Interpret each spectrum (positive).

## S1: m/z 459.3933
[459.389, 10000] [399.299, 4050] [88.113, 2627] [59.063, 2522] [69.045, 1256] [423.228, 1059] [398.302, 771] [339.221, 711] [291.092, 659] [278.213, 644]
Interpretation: Small ions: 88.113 C5H14N+, 69.045 C3H5N2+. Formula: undetermined. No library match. Eluted at 3.8 min.

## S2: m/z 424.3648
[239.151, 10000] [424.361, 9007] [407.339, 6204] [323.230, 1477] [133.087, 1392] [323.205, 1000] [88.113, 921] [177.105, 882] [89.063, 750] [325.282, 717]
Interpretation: Precursor loses NH3 to 407.339. Small ions: 133.087 C6H13O3+, 88.113 C5H14N+. Formula: undetermined. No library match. Eluted at 3.7 min.

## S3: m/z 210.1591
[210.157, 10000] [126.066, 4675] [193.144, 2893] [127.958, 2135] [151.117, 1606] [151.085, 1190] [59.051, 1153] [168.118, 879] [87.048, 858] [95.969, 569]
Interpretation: Precursor loses C3H9N to 151.085. Formula: undetermined. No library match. Eluted at 3.7 min.

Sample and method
Species: Mus musculus
Study design: Lipidomics of plasma, kidney, sciatic nerve and retina from control (db/m) and diabetic (db/db) mice. The study compares diabetic with control animals within each tissue to look at microvascular complications.
Material: sciatic nerve
Health: control
Enos background: +/+
Genotype: db/m
Project: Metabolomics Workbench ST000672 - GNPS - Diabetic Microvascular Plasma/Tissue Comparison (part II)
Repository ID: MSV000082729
